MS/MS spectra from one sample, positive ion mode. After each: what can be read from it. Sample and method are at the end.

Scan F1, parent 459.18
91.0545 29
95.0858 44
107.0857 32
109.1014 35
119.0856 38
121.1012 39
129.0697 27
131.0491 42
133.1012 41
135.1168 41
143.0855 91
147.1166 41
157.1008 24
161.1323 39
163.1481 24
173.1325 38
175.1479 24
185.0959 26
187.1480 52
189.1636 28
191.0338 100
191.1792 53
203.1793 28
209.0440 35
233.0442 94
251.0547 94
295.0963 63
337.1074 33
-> By mass alone: 173.1325 C13H17+, 163.1481 C12H19+, 161.1323 C12H17+, 157.1008 C12H13+, 147.1166 C11H15+, 143.0855 C11H11+, 129.0697 C10H9+, 119.0856 C9H11+, 109.1014 C8H13+, 107.0857 C8H11+, 95.0858 C7H11+, 91.0545 C7H7+. Possible markers: 91.0545 (benzyl or tropylium). It comes off at 5.3 min.

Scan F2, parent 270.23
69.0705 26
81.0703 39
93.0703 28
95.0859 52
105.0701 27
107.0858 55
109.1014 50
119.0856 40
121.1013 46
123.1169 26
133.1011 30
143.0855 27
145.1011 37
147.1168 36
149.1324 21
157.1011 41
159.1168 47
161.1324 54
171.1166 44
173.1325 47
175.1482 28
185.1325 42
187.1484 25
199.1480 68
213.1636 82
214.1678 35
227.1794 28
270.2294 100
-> By mass alone: 69.0705 C5H9+. It comes off at 5.3 min.

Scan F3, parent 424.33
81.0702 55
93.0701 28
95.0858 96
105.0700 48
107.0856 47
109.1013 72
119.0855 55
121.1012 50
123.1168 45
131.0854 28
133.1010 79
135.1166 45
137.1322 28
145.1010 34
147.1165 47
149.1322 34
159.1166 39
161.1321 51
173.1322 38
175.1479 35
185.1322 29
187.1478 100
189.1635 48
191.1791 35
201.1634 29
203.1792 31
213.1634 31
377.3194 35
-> By mass alone: 173.1322 C13H17+, 161.1321 C12H17+, 159.1166 C12H15+, 149.1322 C11H17+, 147.1165 C11H15+, 145.1010 C11H13+, 137.1322 C10H17+, 131.0854 C10H11+, 123.1168 C9H15+, 119.0855 C9H11+, 109.1013 C8H13+, 107.0856 C8H11+, 105.0700 C8H9+, 95.0858 C7H11+, 93.0701 C7H9+, 81.0702 C6H9+. It comes off at 5.2 min.

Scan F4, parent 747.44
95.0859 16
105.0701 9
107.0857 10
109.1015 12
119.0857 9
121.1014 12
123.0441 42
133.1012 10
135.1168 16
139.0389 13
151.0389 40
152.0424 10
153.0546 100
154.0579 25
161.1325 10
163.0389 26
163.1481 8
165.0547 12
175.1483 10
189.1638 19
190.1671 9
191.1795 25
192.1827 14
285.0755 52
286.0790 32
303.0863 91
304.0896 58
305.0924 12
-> By mass alone: 163.1481 C12H19+, 161.1325 C12H17+, 153.0546 C8H9O3+, 139.0389 C7H7O3+, 123.0441 C7H7O2+, 119.0857 C9H11+, 109.1015 C8H13+, 107.0857 C8H11+, 105.0701 C8H9+, 95.0859 C7H11+. It comes off at 5.2 min.

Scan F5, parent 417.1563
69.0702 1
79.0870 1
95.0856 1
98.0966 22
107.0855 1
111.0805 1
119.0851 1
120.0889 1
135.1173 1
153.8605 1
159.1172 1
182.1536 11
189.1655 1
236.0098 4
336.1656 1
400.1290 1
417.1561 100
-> By mass alone: 98.0966 C6H12N+. It comes off at 5.2 min.

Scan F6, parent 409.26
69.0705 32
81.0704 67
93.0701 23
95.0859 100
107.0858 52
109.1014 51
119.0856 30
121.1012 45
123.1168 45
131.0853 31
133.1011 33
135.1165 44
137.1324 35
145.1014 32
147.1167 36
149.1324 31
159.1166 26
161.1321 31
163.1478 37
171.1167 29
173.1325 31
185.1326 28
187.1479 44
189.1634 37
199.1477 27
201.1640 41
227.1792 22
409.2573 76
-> By mass alone: 173.1325 C13H17+, 171.1167 C13H15+, 163.1478 C12H19+, 161.1321 C12H17+, 159.1166 C12H15+, 149.1324 C11H17+, 147.1167 C11H15+, 145.1014 C11H13+, 137.1324 C10H17+, 131.0853 C10H11+, 123.1168 C9H15+, 119.0856 C9H11+, 109.1014 C8H13+, 107.0858 C8H11+, 95.0859 C7H11+, 93.0701 C7H9+, 81.0704 C6H9+, 69.0705 C5H9+. It comes off at 5.2 min.

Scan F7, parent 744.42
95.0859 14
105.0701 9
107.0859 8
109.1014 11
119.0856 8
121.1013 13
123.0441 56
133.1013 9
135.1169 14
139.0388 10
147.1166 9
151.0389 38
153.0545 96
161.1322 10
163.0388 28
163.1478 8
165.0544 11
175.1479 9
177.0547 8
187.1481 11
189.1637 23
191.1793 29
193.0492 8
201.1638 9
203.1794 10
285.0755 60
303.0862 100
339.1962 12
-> By mass alone: 163.1478 C12H19+, 161.1322 C12H17+, 153.0545 C8H9O3+, 147.1166 C11H15+, 139.0388 C7H7O3+, 123.0441 C7H7O2+, 119.0856 C9H11+, 109.1014 C8H13+, 107.0859 C8H11+, 105.0701 C8H9+, 95.0859 C7H11+. It comes off at 5.2 min.

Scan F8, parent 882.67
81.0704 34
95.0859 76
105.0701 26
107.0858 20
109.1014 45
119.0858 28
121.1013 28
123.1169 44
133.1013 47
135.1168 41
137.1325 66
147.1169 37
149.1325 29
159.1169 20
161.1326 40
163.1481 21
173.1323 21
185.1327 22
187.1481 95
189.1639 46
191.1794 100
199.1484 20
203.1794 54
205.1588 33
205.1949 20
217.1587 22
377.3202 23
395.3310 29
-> By mass alone: 173.1323 C13H17+, 163.1481 C12H19+, 161.1326 C12H17+, 159.1169 C12H15+, 149.1325 C11H17+, 147.1169 C11H15+, 137.1325 C10H17+, 123.1169 C9H15+, 119.0858 C9H11+, 109.1014 C8H13+, 107.0858 C8H11+, 105.0701 C8H9+, 95.0859 C7H11+, 81.0704 C6H9+. It comes off at 5.2 min.

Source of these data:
Sample origin: Euphorbiaceae
Mass spectrometer: Q-Exactive Plus
Preparation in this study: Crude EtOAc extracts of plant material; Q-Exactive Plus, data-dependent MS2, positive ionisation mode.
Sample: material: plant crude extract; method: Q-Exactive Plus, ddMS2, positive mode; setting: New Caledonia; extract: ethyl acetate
Title: New Caledonian Euphorbiaceae part1
Tags: euphorbiaceae, new-caledonia
MassIVE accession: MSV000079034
